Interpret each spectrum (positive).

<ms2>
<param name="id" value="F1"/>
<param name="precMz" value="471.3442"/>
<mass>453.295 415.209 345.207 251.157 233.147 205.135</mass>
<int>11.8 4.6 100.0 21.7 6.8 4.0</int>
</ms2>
Ion formula probably C30H47O4+. Retention 1766 s.

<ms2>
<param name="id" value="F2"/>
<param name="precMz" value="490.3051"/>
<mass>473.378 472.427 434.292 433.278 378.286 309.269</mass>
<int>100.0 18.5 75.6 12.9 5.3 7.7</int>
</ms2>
Ion formula probably C28H45NO4P+. This ion alone may not settle the call. Retention 1782 s.

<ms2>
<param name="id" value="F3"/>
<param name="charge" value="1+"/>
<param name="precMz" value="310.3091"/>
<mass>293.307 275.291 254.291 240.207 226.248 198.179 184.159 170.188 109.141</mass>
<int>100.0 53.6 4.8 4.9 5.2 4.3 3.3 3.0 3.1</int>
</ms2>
Ion formula probably C20H40NO+. (p = 0.83). Retention 1750 s.

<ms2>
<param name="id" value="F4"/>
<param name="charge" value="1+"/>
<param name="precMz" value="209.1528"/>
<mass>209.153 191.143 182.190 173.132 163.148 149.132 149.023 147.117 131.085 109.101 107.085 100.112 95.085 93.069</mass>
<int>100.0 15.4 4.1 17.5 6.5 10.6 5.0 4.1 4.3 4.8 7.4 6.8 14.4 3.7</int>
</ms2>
Ion C13H21O2+, likely [M+H]+ of C13H20O2; structure open. (p = 0.75). Retention 1723 s.
Peak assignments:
  209.153 C13H21O2+ precursor
  191.143 C13H19O+
  173.132 C13H17+
  163.148 C12H19+
  149.132 C11H17+
  147.117 C11H15+
  131.085 C10H11+
  109.101 C8H13+
  107.085 C8H11+
  95.085 C7H11+
  93.069 C7H9+

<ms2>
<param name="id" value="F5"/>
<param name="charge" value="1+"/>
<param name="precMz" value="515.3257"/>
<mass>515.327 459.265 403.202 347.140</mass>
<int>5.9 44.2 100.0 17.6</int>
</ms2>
Ion C31H48O4P+, likely [M+H]+ of C31H47O4P; structure open. (p = 0.85). Retention 1767 s.
Peak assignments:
  515.327 C31H48O4P+ precursor
  459.265 C27H40O4P+
  403.202 C23H32O4P+
  347.140 C19H24O4P+

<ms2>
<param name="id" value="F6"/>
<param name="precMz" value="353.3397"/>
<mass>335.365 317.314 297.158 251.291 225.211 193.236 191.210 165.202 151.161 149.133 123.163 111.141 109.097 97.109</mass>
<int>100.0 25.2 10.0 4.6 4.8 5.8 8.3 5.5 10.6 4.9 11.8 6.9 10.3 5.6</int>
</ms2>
Ion formula C23H45O2+; adduct and structure open. This scan alone may not settle the call. Much of the strong signal is not assigned to this ion. Retention 1760 s.

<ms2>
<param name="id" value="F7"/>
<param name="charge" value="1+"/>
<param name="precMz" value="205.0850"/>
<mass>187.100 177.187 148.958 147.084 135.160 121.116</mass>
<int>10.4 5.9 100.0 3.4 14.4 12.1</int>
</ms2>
Ion formula probably C12H13O3+. This scan alone may not settle the call. Much of the strong signal is not assigned to this ion. Retention 1762 s.

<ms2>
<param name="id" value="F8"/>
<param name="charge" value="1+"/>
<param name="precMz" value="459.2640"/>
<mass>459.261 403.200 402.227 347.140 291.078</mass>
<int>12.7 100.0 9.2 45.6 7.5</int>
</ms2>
Ion formula probably C27H40O4P+. (p = 0.54). Retention 1769 s.
Peak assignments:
  459.261 C27H40O4P+ precursor
  403.200 C23H32O4P+
  347.140 C19H24O4P+
  291.078 C15H16O4P+

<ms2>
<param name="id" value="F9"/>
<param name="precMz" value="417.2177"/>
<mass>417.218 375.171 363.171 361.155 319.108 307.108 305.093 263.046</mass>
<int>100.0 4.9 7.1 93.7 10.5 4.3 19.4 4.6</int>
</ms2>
Mass differences fit C4H8 to 361.155. Tentative formulas, best first: C24H34O4P+ (score 0.17, explains 91%). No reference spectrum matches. Retention 1757 s.

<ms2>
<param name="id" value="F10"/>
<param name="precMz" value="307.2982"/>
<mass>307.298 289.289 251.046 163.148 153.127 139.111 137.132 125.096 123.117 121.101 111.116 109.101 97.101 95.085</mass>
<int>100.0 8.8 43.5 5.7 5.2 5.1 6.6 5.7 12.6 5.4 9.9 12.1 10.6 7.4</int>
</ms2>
Ion formula C21H39O+; adduct and structure open. (p = 1.00). Retention 1786 s.
Peak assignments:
  307.298 C21H39O+ precursor
  289.289 C21H37+
  163.148 C12H19+
  153.127 C10H17O+
  139.111 C9H15O+
  137.132 C10H17+
  125.096 C8H13O+
  123.117 C9H15+
  121.101 C9H13+
  111.116 C8H15+
  109.101 C8H13+
  97.101 C7H13+
  95.085 C7H11+

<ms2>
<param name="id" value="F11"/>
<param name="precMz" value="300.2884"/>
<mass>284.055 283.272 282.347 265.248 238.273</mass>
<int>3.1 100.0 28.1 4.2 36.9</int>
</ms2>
Ion formula C18H38NO2+; adduct and structure open. Retention 1742 s.

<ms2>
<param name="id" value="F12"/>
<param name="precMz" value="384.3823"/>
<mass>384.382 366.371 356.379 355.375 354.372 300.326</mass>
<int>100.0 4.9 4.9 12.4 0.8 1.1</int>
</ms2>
Ion formula probably C24H50NO2+. Retention 1745 s.

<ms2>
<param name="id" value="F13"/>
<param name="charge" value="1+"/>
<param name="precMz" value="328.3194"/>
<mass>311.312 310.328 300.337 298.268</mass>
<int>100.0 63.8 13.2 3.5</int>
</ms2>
Ion formula C20H42NO2+; adduct and structure open. Much of the strong signal is not assigned to this ion. Retention 1738 s.

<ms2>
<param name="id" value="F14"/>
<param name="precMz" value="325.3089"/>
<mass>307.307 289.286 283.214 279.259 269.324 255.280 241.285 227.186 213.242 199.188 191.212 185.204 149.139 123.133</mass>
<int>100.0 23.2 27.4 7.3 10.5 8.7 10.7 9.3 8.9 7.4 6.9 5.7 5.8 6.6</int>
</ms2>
Ion formula C21H41O2+; adduct and structure open. This scan alone may not settle the call. Much of the strong signal is not assigned to this ion. Retention 1730 s.

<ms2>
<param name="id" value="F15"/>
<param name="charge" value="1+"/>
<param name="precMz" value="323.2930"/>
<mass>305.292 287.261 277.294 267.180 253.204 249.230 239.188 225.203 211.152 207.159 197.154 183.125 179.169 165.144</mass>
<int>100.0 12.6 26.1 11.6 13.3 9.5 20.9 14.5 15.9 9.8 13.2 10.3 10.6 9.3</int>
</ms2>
Ion formula C21H39O2+; adduct and structure open. This scan alone may not settle the call. Much of the strong signal is not assigned to this ion. Retention 1752 s.

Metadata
Sample origin: Homo sapiens
Mass spectrometer: LTQ Orbitrap Velos
Method: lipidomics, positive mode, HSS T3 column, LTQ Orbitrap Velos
Time: 36 h
Treatment: mock infection
Material: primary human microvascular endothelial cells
Extract: MPLEx chloroform phase (lipids)
Study: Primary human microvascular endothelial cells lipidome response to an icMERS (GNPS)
